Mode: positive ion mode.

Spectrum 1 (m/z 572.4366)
57.0699(6) <C4H9+>
71.0851(15) <C5H11+>
73.0645(5) <C4H9O+>
85.1006(19) <C6H13+>
87.0439(8) <C4H7O2+>
89.0590(99) <C4H9O2+>
107.0695(9) <C4H11O3+>
117.0907(8) <C6H13O2+>
133.0851(100) <C6H13O3+>
177.1109(20) <C8H17O4+>
Assignment: Tentatively CCCCCCCCCCOCCOCCOCCOCCOCCOCCOCCOCCOCCO or a related isomer (C28H58O10, [M+NH4]+). Confidence 0.52. RT = 9.4 min.
Candidates for C28H58O10 [M+NH4]+, with the chance of each: CCCCCCCCCCOCCOCCOCCOCCOCCOCCOCCOCCOCCO, p=52% | CC(C)CCCCCCCOCCOCCOCCOCCOCCOCCOCCOCCOCCO, p=4% | something else, p=44%

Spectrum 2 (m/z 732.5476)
57.0698(9) <C4H9+>
71.0850(15) <C5H11+>
73.0644(7) <C4H9O+>
85.1005(20) <C6H13+>
87.0435(12) <C4H7O2+>
89.0591(100) <C4H9O2+>
107.0696(11) <C4H11O3+>
117.0907(10) <C6H13O2+>
133.0852(75) <C6H13O3+>
177.1115(21) <C8H17O4+>
Assignment: Tentatively CCCCCCCCCCCCOCCOCCOCCOCCOCCOCCOCCOCCOCCOCCOCCOCCO or a related isomer (C36H74O13, [M+NH4]+). Confidence 0.52. RT = 10.0 min.
Candidates for C36H74O13 [M+NH4]+, with the chance of each: CCCCCCCCCCCCOCCOCCOCCOCCOCCOCCOCCOCCOCCOCCOCCOCCO, p=32% | something else, p=68%

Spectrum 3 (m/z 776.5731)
57.0698(10) <C4H9+>
71.0852(18) <C5H11+>
73.0645(6) <C4H9O+>
85.1006(19) <C6H13+>
87.0434(11) <C4H7O2+>
89.0592(100) <C4H9O2+>
107.0696(7) <C4H11O3+>
117.0908(12) <C6H13O2+>
133.0855(85) <C6H13O3+>
177.1120(22) <C8H17O4+>
Assignment: Tentative composition C38H82NO14+. Confidence 0.50. RT = 10.0 min.
Candidates for C38H78O14 [M+NH4]+, with the chance of each: CCCCCCCCCCCCOCCOCCOCCOCCOCCOCCOCCOCCOCCOCCOCCOCCOCCO, p=42% | something else, p=58%

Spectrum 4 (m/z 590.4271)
71.0851(22) <C5H11+>
85.1009(15) <C6H13+>
89.0592(89)
121.0643(22) <C8H9O+>
133.0854(100)
147.0799(14) <C10H11O+>
165.0904(35) <C10H13O2+>
177.1116(19)
247.2049(63) <C17H27O+>
291.2310(76) <C19H31O2+>
Assignment: Tentatively CCCCCCCCCc1ccc(OCCOCCOCCOCCOCCOCCOCCOCCO)cc1 or a related isomer (C31H56O9, [M+NH4]+). Confidence 0.52. RT = 9.9 min.
Candidates for C31H56O9 [M+NH4]+, with the chance of each: CCCCCCCCCc1ccc(OCCOCCOCCOCCOCCOCCOCCOCCO)cc1, p=30% | CCCCCCC(C)(C)c1ccc(OCCOCCOCCOCCOCCOCCOCCOCCO)cc1, p=20% | something else, p=50%

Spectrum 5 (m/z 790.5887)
59.0493(17) <C3H7O+>
63.0412(6)
99.0801(7) <C6H11O+>
101.9210(9)
115.0747(23) <C6H11O2+>
117.0903(100) <C6H13O2+>
175.1317(32) <C9H19O3+>
233.1754(11) <C15H23NO+•>
256.2926(9)
614.1361(7)
Assignment: [M+NH4]+ of C39H80O14; best candidate, uncertain: CC(O)COC(C)COC(C)COC(C)COC(C)COC(C)COC(C)COC(C)COC(C)COC(C)COC(C)COC(C)COC(C)CO. Class: Organooxygen compounds. This scan alone may not settle the call. Confidence 0.69. RT = 9.3 min.
Candidates for C39H80O14 [M+NH4]+, with the chance of each: CC(O)COC(C)COC(C)COC(C)COC(C)COC(C)COC(C)COC(C)COC(C)COC(C)COC(C)COC(C)COC(C)CO, p=69% | something else, p=31%

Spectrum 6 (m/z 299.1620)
57.0695(43) <C4H9+>
83.0851(45) <C6H11+>
101.0957(55) <C6H13O+>
143.0099(36) <C2H8O5P+>
145.1006(28) <C11H13+>
199.0726(93) <C6H16O5P+>
239.1793(31)
253.1944(42)
281.1898(35)
299.1650(100)
Assignment: [M+H]+ of C12H27O6P; best candidate, uncertain: Bis(2-butoxyethyl) hydrogen phosphate, CCCCOCCOP(=O)(O)OCCOCCCC. Class: Organic phosphoric acids and derivatives. Confidence 0.67. RT = 9.6 min.
Candidates for C12H27O6P [M+H]+, with the chance of each: Bis(2-butoxyethyl) hydrogen phosphate, CCCCOCCOP(=O)(O)OCCOCCCC, p=67% | something else, p=33%

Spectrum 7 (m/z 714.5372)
57.0330(45) <C3H5O+>
59.0486(24) <C3H7O+>
81.0696(9) <C6H9+>
99.0799(39) <C6H11O+>
115.0747(32) <C6H11O2+>
117.0906(18) <C6H13O2+>
117.8942(7)
127.1250(8)
157.1216(100) <C9H17O2+>
517.3842(9)
Assignment: Tentative composition C36H76NO12+. Confidence 0.57. RT = 10.0 min.
Candidates for C36H72O12 [M+NH4]+, with the chance of each: C=CCOCC(C)OCC(C)OCC(C)OCC(C)OCC(C)OCC(C)OCC(C)OCC(C)OCC(C)OCC(C)OCC(C)O (in silico), p=14% | something else, p=86%

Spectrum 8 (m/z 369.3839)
324.3252(100) <C21H42NO+ (C2H7N lost)>
325.3284(25)
369.3829(92) <precursor>
Assignment: [M+H]+ of C23H48N2O; probably Stearamidopropyl dimethylamine, CCCCCCCCCCCCCCCCCC(=O)NCCCN(C)C or a near isomer. Confidence 0.80. RT = 9.5 min.
Candidates for C23H48N2O [M+H]+, with the chance of each: Stearamidopropyl dimethylamine, CCCCCCCCCCCCCCCCCC(=O)NCCCN(C)C, p=80% | something else, p=20%

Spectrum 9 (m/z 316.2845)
70.0646(3)
88.0751(49) <C4H10NO+>
106.0856(100) <C4H12NO2+>
107.0888(3)
255.2310(34) <C16H31O2+ (C2H7NO lost)>
256.2343(4)
298.2729(5) <C18H36NO2+ (H2O lost)>
316.2835(18) <precursor>
Assignment: [M+H]+ of C18H37NO3; probably N,N-bis(2-hydroxyethyl)tetradecanamide, CCCCCCCCCCCCCC(=O)N(CCO)CCO or a near isomer. Confidence 0.73. RT = 9.5 min.
Candidates for C18H37NO3 [M+H]+, with the chance of each: N,N-bis(2-hydroxyethyl)tetradecanamide, CCCCCCCCCCCCCC(=O)N(CCO)CCO, p=73% | something else, p=27%

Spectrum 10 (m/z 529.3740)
71.0851(26) <C5H11+>
85.1007(22) <C6H13+>
87.0435(12) <C4H7O2+>
89.0592(100)
121.0643(54) <C8H9O+>
133.0854(84)
147.0800(19) <C10H11O+>
165.0904(41) <C10H13O2+>
247.2050(82) <C17H27O+>
291.2311(60) <C19H31O2+>
Assignment: Likely formula C29H52O8 ([M+H]+, ion C29H53O8+). Confidence 0.96. RT = 9.9 min.
Candidates for C29H52O8 [M+H]+, with the chance of each: CCCCCCCCCc1ccc(OCCOCCOCCOCCOCCOCCOCCO)cc1, p=22% | CCCCCCC(C)(C)c1ccc(OCCOCCOCCOCCOCCOCCOCCO)cc1, p=15% | something else, p=63%

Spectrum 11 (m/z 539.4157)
57.0701(9) <C4H9+>
71.0850(16) <C5H11+>
73.0645(5) <C4H9O+>
85.1006(15) <C6H13+>
87.0437(6) <C4H7O2+>
89.0591(100) <C4H9O2+>
107.0701(6) <C4H11O3+>
117.0906(5) <C6H13O2+>
133.0852(62) <C6H13O3+>
177.1120(10) <C8H17O4+>
Assignment: Tentatively Octaethylene glycol monododecyl ether, CCCCCCCCCCCCOCCOCCOCCOCCOCCOCCOCCOCCO or a related isomer (C28H58O9, [M+H]+). Confidence 0.70. RT = 10.1 min.
Candidates for C28H58O9 [M+H]+, with the chance of each: Octaethylene glycol monododecyl ether, CCCCCCCCCCCCOCCOCCOCCOCCOCCOCCOCCOCCO, p=70% | something else, p=30%

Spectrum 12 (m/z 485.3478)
71.0851(30) <C5H11+>
85.1007(24) <C6H13+>
89.0592(100)
121.0643(72) <C8H9O+>
133.0855(83)
147.0799(18) <C10H11O+>
165.0905(64) <C10H13O2+>
209.1169(18) <C12H17O3+>
247.2049(77) <C17H27O+>
291.2310(57) <C19H31O2+>
Assignment: Tentatively CCCCCCCCCc1ccc(OCCOCCOCCOCCOCCOCCO)cc1 or a related isomer (C27H48O7, [M+H]+). Confidence 0.53. RT = 9.9 min.
Candidates for C27H48O7 [M+H]+, with the chance of each: CCCCCCCCCc1ccc(OCCOCCOCCOCCOCCOCCO)cc1, p=32% | CCCCCCC(C)(C)c1ccc(OCCOCCOCCOCCOCCOCCO)cc1, p=12% | CCC(C)CCC(CC)c1ccc(OCCOCCOCCOCCOCCOCCO)cc1, p=4% | something else, p=52%

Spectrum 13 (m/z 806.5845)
71.0857(8) <C5H11+>
85.1013(10) <C6H13+>
87.0434(19) <C4H7O2+>
89.0591(89) <C4H9O2+>
117.0906(21) <C6H13O2+>
131.0705(10) <C6H11O3+>
133.0853(100) <C6H13O3+>
177.1120(21) <C8H17O4+>
298.3461(30) <C20H44N+>
429.3167(34)
Assignment: Tentative composition C39H84NO15+. Confidence 0.90. RT = 9.6 min

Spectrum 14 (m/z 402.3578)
283.2624(100) <C18H35O2+>
284.2655(24)
402.3566(16) <precursor>
Assignment: [M]+ of C23H48NO4; probably 2-hexadecanoyloxyethyl-bis(2-hydroxyethyl)-methylazanium, CCCCCCCCCCCCCCCC(=O)OCC[N+](C)(CCO)CCO or a near isomer. Confidence 0.70. RT = 9.3 min.
Candidates, with the chance of each: 2-hexadecanoyloxyethyl-bis(2-hydroxyethyl)-methylazanium, CCCCCCCCCCCCCCCC(=O)OCC[N+](C)(CCO)CCO as [M]+, p=70% | 2-[2-[2-(methylamino)ethoxy]ethoxy]ethyl hexadecanoate, CCCCCCCCCCCCCCCC(=O)OCCOCCOCCNC as [M+H]+, p=5% | something else, p=25%

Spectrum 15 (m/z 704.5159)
57.0699(6) <C4H9+>
71.0851(14) <C5H11+>
85.1006(22) <C6H13+>
87.0435(11) <C4H7O2+>
89.0591(100) <C4H9O2+>
107.0697(7) <C4H11O3+>
117.0902(7) <C6H13O2+>
131.0698(5) <C6H11O3+>
133.0853(73) <C6H13O3+>
177.1113(19) <C8H17O4+>
Assignment: Tentatively CCCCCCCCCCOCCOCCOCCOCCOCCOCCOCCOCCOCCOCCOCCOCCO or a related isomer (C34H70O13, [M+NH4]+). Class: Organooxygen compounds. Confidence 0.57. RT = 9.4 min.
Candidates for C34H70O13 [M+NH4]+, with the chance of each: CCCCCCCCCCOCCOCCOCCOCCOCCOCCOCCOCCOCCOCCOCCOCCO, p=57% | something else, p=43%

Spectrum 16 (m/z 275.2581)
57.0695(25) <C4H9+>
71.0850(40) <C5H11+>
85.1006(34) <C6H13+>
89.0591(100)
107.0697(85) <C4H11O3+>
130.0858(2)
147.1161(2)
257.1886(3)
Assignment: [M+H]+ of C16H34O3; probably 2-(2-dodecoxyethoxy)ethanol, CCCCCCCCCCCCOCCOCCO or a near isomer. Confidence 0.76. RT = 10.2 min.
Candidates for C16H34O3 [M+H]+, with the chance of each: 2-(2-dodecoxyethoxy)ethanol, CCCCCCCCCCCCOCCOCCO, p=76% | something else, p=24%

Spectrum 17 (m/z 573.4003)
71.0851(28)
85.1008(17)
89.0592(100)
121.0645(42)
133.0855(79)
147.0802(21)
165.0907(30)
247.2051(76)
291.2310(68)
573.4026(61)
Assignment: Formula candidates: C31H57O9+ 0.75. If right, neutral C31H56O9, [M+H]+. Under C31H57O9+: fragments: 291.2310 C19H31O2+, 247.2051 C17H27O+, 165.0907 C10H13O2+, 147.0802 C10H11O+, 121.0645 C8H9O+, 85.1008 C6H13+, 71.0851 C5H11+. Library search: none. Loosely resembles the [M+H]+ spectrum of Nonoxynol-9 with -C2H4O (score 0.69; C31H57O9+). RT = 9.9 min

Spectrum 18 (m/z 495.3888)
57.0694(9) <C4H9+>
71.0850(18) <C5H11+>
73.0642(5) <C4H9O+>
85.1005(18) <C6H13+>
87.0434(4) <C4H7O2+>
89.0591(100) <C4H9O2+>
107.0696(8) <C4H11O3+>
117.0903(5) <C6H13O2+>
133.0852(67) <C6H13O3+>
177.1111(12) <C8H17O4+>
Assignment: Tentatively Dodecylheptaglycol, CCCCCCCCCCCCOCCOCCOCCOCCOCCOCCOCCO or a related isomer (C26H54O8, [M+H]+). Confidence 0.50. RT = 10.1 min.
Candidates for C26H54O8 [M+H]+, with the chance of each: Dodecylheptaglycol, CCCCCCCCCCCCOCCOCCOCCOCCOCCOCCOCCO, p=50% | something else, p=50%

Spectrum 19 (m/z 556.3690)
73.0643(44) <C4H9O+>
87.0436(5) <C4H7O2+>
89.0594(2)
145.0853(100) <C7H13O3+>
203.1267(2)
246.1593(3)
Assignment: Likely formula C26H50O11 ([M+NH4]+, ion C26H54NO11+). Confidence 0.73. RT = 9.2 min

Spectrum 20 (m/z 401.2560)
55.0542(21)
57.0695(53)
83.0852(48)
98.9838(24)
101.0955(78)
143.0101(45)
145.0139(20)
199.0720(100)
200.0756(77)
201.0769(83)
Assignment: By mass alone: 101.0955 C6H13O+, 83.0852 C6H11+, 57.0695 C4H9+, 55.0542 C4H7+. Formula: undetermined. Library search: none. RT = 9.6 min

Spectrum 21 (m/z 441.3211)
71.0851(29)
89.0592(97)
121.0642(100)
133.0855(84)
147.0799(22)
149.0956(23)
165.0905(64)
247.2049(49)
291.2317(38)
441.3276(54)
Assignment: Formula candidates: C25H45O6+ 0.89. If right, neutral C25H44O6, [M+H]+. Under C25H45O6+: fragment formulas: 291.2317 C19H31O2+, 247.2049 C17H27O+, 165.0905 C10H13O2+, 149.0956 C10H13O+, 147.0799 C10H11O+, 121.0642 C8H9O+, 71.0851 C5H11+. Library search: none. RT = 9.9 min

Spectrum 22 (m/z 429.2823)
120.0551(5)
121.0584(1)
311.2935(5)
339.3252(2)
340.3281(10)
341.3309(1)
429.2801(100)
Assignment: The ion is C21H42NaO7+. Another ion of the same compound would help confirm this. RT = 10.0 min

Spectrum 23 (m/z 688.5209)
57.0698(10) <C4H9+>
71.0850(18) <C5H11+>
73.0644(8) <C4H9O+>
85.1005(21) <C6H13+>
87.0432(9) <C4H7O2+>
89.0591(100) <C4H9O2+>
107.0694(8) <C4H11O3+>
117.0901(12) <C6H13O2+>
133.0853(76) <C6H13O3+>
177.1116(21) <C8H17O4+>
Assignment: Tentatively CCCCCCCCCCCCOCCOCCOCCOCCOCCOCCOCCOCCOCCOCCOCCO or a related isomer (C34H70O12, [M+NH4]+). Confidence 0.56. RT = 10.1 min.
Candidates for C34H70O12 [M+NH4]+, with the chance of each: CCCCCCCCCCCCOCCOCCOCCOCCOCCOCCOCCOCCOCCOCCOCCO, p=56% | something else, p=44%

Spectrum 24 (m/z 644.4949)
57.0695(11) <C4H9+>
71.0850(19) <C5H11+>
73.0640(5) <C4H9O+>
85.1003(18) <C6H13+>
87.0431(8) <C4H7O2+>
89.0590(100) <C4H9O2+>
117.0902(11) <C6H13O2+>
131.0695(3)
133.0851(74) <C6H13O3+>
177.1115(19) <C8H17O4+>
Assignment: Tentatively CCCCCCCCCCCCOCCOCCOCCOCCOCCOCCOCCOCCOCCOCCO or a related isomer (C32H66O11, [M+NH4]+). Class: Organooxygen compounds. Confidence 0.51. RT = 10.1 min.
Candidates for C32H66O11 [M+NH4]+, with the chance of each: CCCCCCCCCCCCOCCOCCOCCOCCOCCOCCOCCOCCOCCOCCO, p=51% | something else, p=49%

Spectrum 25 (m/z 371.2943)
135.1163(10) <C10H15+>
147.1162(7) <C11H15+>
149.1319(10) <C11H17+>
161.1319(9) <C12H17+>
215.1788(12) <C16H23+>
235.1686(9) <C15H23O2+>
261.1841(14) <C17H25O2+>
275.1997(13) <C18H27O2+ (C7H12 lost)>
325.3284(23)
371.2934(100) <precursor>
Assignment: The ion is C25H39O2+. Confidence 1.00. RT = 9.5 min

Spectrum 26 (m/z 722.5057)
71.0851(22) <C5H11+>
87.0436(18) <C4H7O2+>
89.0592(96) <C4H9O2+>
121.0644(19) <C8H9O+>
133.0854(100) <C6H13O3+>
147.0798(18) <C10H11O+>
165.0902(22) <C10H13O2+>
177.1119(18) <C8H17O4+>
247.2048(67) <C17H27O+>
291.2309(76) <C19H31O2+>
Assignment: Tentatively CCCCCCCCCc1ccc(OCCOCCOCCOCCOCCOCCOCCOCCOCCOCCOCCO)cc1 or a related isomer (C37H68O12, [M+NH4]+). Class: Phenol ethers. Confidence 0.52. RT = 9.9 min.
Candidates for C37H68O12 [M+NH4]+, with the chance of each: CCCCCCCCCc1ccc(OCCOCCOCCOCCOCCOCCOCCOCCOCCOCCOCCO)cc1, p=37% | CCCCCCC(C)(C)c1ccc(OCCOCCOCCOCCOCCOCCOCCOCCOCCOCCOCCO)cc1, p=11% | CCC(C)CCC(CC)c1ccc(OCCOCCOCCOCCOCCOCCOCCOCCOCCOCCOCCO)cc1, p=6% | something else, p=46%

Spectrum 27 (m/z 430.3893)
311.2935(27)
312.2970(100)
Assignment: Tentative composition C25H52NO4+. This scan alone may not settle the call. Some main peaks are unassigned, so the spectrum may be mixed. RT = 9.6 min

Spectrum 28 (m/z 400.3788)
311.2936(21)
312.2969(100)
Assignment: Tentative composition C24H50NO3+. Some main peaks are unassigned, so the spectrum may be mixed. RT = 9.7 min

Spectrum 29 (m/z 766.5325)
71.0850(13) <C5H11+>
85.1007(17) <C6H13+>
87.0436(24) <C4H7O2+>
89.0592(100) <C4H9O2+>
121.0642(13) <C8H9O+>
133.0854(93) <C6H13O3+>
147.0798(19) <C10H11O+>
177.1114(16) <C8H17O4+>
247.2048(70) <C17H27O+>
291.2310(73) <C19H31O2+>
Assignment: Tentatively CCCCCCCCCc1ccc(OCCOCCOCCOCCOCCOCCOCCOCCOCCOCCOCCOCCO)cc1 or a related isomer (C39H72O13, [M+NH4]+). Confidence 0.52. RT = 9.8 min.
Candidates for C39H72O13 [M+NH4]+, with the chance of each: CCCCCCCCCc1ccc(OCCOCCOCCOCCOCCOCCOCCOCCOCCOCCOCCOCCO)cc1, p=33% | CCCCCCC(C)(C)c1ccc(OCCOCCOCCOCCOCCOCCOCCOCCOCCOCCOCCOCCO)cc1, p=4% | something else, p=63%

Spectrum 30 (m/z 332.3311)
119.0849(100) <C9H11+>
120.0881(10)
212.2365(23) <C14H30N+>
213.2400(4)
214.2523(4)
332.3300(65) <precursor>
Assignment: [M]+ of C23H42N; probably dodecyl-[(4-ethylphenyl)methyl]-dimethylazanium, CCCCCCCCCCCC[N+](C)(C)Cc1ccc(CC)cc1 or a near isomer. Confidence 0.72. RT = 9.3 min.
Candidates for C23H42N [M]+, with the chance of each: dodecyl-[(4-ethylphenyl)methyl]-dimethylazanium, CCCCCCCCCCCC[N+](C)(C)Cc1ccc(CC)cc1, p=72% | something else, p=28%

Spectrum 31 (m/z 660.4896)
57.0697(7) <C4H9+>
71.0851(15) <C5H11+>
73.0642(6) <C4H9O+>
85.1006(13) <C6H13+>
87.0433(9) <C4H7O2+>
89.0591(100) <C4H9O2+>
107.0698(7) <C4H11O3+>
117.0901(8) <C6H13O2+>
133.0854(90) <C6H13O3+>
177.1114(23) <C8H17O4+>
Assignment: Tentatively CCCCCCCCCCOCCOCCOCCOCCOCCOCCOCCOCCOCCOCCOCCO or a related isomer (C32H66O12, [M+NH4]+). Confidence 0.60. RT = 9.4 min.
Candidates for C32H66O12 [M+NH4]+, with the chance of each: CCCCCCCCCCOCCOCCOCCOCCOCCOCCOCCOCCOCCOCCOCCO, p=60% | something else, p=40%

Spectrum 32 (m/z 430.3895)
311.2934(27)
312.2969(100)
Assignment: Tentative composition C25H52NO4+. This scan alone may not settle the call. Some main peaks are unassigned, so the spectrum may be mixed. RT = 9.6 min

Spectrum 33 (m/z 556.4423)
57.0700(9) <C4H9+>
71.0851(15) <C5H11+>
73.0645(5) <C4H9O+>
85.1005(16) <C6H13+>
89.0591(100) <C4H9O2+>
97.1008(4) <C7H13+>
107.0692(8) <C4H11O3+>
117.0904(8) <C6H13O2+>
133.0853(85) <C6H13O3+>
177.1114(20) <C8H17O4+>
Assignment: Tentatively Octaethylene glycol monododecyl ether, CCCCCCCCCCCCOCCOCCOCCOCCOCCOCCOCCOCCO or a related isomer (C28H58O9, [M+NH4]+). Confidence 0.56. RT = 10.1 min.
Candidates for C28H58O9 [M+NH4]+, with the chance of each: Octaethylene glycol monododecyl ether, CCCCCCCCCCCCOCCOCCOCCOCCOCCOCCOCCOCCO, p=56% | something else, p=44%

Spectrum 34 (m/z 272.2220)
71.0850(3)
85.1006(3)
90.0543(100) <C3H8NO2+>
95.0849(6) <C7H11+>
109.1005(4) <C8H13+>
183.1737(4)
Assignment: [M+H]+ of C15H29NO3; probably 2-(dodecanoylamino)propanoic acid, CCCCCCCCCCCC(=O)NC(C)C(=O)O or a near isomer. Confidence 0.83. RT = 9.2 min.
Candidates for C15H29NO3 [M+H]+, with the chance of each: 2-(dodecanoylamino)propanoic acid, CCCCCCCCCCCC(=O)NC(C)C(=O)O, p=41% | N-Dodecanoyl-N-methylglycine, CCCCCCCCCCCC(=O)N(C)CC(=O)O, p=17% | something else, p=42%

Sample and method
Source given for the study: environmental samples
MS platform: LTQ Orbitrap Elite
Material: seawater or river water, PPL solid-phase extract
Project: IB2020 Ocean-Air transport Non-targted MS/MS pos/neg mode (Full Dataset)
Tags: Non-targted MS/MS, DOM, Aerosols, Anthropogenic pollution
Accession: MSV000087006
